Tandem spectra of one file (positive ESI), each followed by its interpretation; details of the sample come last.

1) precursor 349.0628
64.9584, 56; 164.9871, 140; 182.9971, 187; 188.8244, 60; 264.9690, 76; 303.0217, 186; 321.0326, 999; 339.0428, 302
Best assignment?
Reads as metal adduct ion. (p = 0.59). Elutes at 8.2 min. Collision energy 32.

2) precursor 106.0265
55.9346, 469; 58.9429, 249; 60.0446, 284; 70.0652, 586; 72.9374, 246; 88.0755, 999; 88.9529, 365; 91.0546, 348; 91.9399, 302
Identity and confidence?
No annotation. The spectrum may be mixed. Elutes at 8.5 min. Collision energy 32.

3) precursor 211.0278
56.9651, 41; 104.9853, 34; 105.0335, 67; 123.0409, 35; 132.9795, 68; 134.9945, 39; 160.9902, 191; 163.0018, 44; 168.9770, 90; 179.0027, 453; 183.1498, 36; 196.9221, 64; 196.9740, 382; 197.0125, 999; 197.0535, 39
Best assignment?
Reads as calcium adduct ion (CaC8H11O4+). (p = 0.65) The spectrum may be mixed. Elutes at 8.0 min. Collision energy 32.

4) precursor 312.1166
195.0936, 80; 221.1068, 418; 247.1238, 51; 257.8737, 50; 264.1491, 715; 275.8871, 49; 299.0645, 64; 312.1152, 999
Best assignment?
Unknown. Elutes at 8.5 min. Collision energy 32.

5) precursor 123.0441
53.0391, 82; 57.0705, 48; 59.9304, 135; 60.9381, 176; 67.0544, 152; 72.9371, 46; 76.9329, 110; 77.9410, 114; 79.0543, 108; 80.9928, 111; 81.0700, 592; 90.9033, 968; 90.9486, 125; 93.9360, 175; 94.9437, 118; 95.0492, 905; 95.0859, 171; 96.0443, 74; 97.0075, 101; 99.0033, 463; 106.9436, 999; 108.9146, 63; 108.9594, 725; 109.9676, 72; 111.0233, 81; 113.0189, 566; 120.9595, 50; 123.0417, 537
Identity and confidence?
Losses from the precursor: CO to 95.0492. Best ion formula, uncertain: C7H7O2+. May be an in-source fragment. Much of the strong signal is not assigned to this ion. The spectrum may be mixed. Elutes at 8.1 min. Collision energy 32.

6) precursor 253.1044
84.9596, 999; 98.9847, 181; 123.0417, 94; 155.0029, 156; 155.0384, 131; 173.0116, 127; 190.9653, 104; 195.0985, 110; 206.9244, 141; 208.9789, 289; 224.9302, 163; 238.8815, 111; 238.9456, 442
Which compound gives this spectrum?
Reads as inorganic or metal-containing ion. (p = 0.80) The spectrum may be mixed. Elutes at 8.4 min. Collision energy 32.

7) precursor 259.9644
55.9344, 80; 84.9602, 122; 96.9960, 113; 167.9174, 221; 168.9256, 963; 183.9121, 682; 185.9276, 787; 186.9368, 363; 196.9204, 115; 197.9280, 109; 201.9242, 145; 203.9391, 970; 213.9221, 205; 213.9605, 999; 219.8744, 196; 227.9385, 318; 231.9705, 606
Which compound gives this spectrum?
Losses from the precursor: CO to 231.9705, CH4O to 227.9385. The spectrum may be mixed. Elutes at 8.3 min. Collision energy 32.

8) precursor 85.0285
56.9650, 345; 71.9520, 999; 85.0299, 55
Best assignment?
Composition C4H5O2+; not identified further. Another ion of the same compound would help confirm this. The spectrum may be mixed. Elutes at 8.4 min. Collision energy 32.

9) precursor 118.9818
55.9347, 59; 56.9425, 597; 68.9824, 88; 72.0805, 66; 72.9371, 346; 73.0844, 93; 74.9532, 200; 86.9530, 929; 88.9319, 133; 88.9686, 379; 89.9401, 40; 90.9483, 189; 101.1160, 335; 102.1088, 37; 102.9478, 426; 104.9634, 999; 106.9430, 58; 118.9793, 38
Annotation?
Reads as inorganic or metal-containing ion. (p = 0.80). Elutes at 8.0 min. Collision energy 32.

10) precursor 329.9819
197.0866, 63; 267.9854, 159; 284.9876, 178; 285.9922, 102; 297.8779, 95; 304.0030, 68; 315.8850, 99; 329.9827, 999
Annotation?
Reads as inorganic or metal-containing ion. (p = 0.65). Elutes at 8.1 min. Collision energy 32.

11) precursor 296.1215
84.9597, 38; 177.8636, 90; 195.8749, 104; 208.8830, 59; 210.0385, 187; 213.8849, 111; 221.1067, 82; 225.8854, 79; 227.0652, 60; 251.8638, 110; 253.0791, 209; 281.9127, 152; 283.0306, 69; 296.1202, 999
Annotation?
c1ccc2c(c1)N=C(N1CCNCC1)c1ccccc1S2 or a close isomer (C17H17N3S, [M+H]+). Elutes at 8.1 min. Collision energy 32.

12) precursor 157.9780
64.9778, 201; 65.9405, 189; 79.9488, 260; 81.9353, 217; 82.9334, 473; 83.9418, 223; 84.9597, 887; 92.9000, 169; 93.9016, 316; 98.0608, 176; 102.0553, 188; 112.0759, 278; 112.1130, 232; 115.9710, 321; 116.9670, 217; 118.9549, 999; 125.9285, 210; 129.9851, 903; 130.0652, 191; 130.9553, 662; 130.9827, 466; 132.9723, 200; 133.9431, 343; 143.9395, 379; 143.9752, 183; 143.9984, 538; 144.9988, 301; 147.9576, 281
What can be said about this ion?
Reads as inorganic or metal-containing ion. (p = 0.80) The spectrum may be mixed. Elutes at 8.5 min. Collision energy 32.

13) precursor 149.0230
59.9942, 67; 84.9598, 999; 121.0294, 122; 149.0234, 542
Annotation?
Composition C8H5O3+; not identified further. May be an in-source fragment. Much of the strong signal is not assigned to this ion. The spectrum may be mixed. Elutes at 8.4 min. Collision energy 32.

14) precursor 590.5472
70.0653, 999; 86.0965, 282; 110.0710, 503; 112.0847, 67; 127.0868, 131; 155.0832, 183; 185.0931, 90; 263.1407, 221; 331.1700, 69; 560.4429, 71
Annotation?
Small ions: 127.0868 C6H11N2O+, 110.0710 C5H8N3+, 86.0965 C5H12N+, 70.0653 C4H8N+. Often a marker: 110.0710 (histidine immonium), 86.0965 (leucine or isoleucine immonium), 70.0653 (proline immonium); isomers are possible. Elutes at 8.6 min. Collision energy 32.

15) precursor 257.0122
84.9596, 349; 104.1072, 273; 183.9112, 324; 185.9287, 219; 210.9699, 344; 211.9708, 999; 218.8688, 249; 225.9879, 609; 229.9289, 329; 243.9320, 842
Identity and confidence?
Reads as inorganic or metal-containing ion. (p = 0.65). Elutes at 8.1 min. Collision energy 32.

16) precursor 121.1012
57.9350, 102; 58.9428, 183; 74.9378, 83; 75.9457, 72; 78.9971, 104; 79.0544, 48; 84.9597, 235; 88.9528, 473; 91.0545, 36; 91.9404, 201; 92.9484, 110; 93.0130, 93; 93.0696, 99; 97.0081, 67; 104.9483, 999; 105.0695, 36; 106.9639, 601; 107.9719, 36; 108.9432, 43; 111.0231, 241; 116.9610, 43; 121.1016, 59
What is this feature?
Reads as inorganic or metal-containing ion. (p = 0.80) The spectrum may be mixed. Elutes at 8.3 min. Collision energy 32.

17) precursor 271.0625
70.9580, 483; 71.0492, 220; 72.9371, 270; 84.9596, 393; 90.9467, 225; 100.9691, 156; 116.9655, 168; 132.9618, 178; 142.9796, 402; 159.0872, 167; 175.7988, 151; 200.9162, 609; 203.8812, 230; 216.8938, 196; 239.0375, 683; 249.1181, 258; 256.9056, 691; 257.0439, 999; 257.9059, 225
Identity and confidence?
Losses from the precursor: CH4O to 239.0375. Small ions: 71.0492 C4H7O+. The spectrum may be mixed. Elutes at 8.1 min. Collision energy 32.

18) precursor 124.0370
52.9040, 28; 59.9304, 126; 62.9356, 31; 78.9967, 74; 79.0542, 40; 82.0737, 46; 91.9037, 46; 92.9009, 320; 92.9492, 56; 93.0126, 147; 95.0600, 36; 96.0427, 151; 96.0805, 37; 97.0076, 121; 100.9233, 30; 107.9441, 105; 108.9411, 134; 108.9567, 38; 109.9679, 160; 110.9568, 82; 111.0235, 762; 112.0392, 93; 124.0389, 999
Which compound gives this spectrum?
No annotation. The spectrum may be mixed. Elutes at 8.5 min. Collision energy 32.

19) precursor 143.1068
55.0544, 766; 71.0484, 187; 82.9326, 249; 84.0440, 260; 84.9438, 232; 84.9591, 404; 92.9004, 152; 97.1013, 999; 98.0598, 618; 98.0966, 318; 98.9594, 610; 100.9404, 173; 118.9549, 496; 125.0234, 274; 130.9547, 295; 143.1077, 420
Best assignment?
Losses from the precursor: CH2O2 to 97.1013. C8H15O2+; most likely C8H14O2 as [M+H]+. No structure assigned. The spectrum may be mixed. Elutes at 8.5 min. Collision energy 32.

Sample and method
Organism or sample type: Homo sapiens
Mass spectrometer: Thermo Q Exactive HF-X Orbitrap
This injection: run type: standard; material: NIST SRM 1950 blood plasma; chromatography: Reversed phase; Acquity UPLC HSS T3 C18 (100 x 2.1mm, 1.8um)
Study: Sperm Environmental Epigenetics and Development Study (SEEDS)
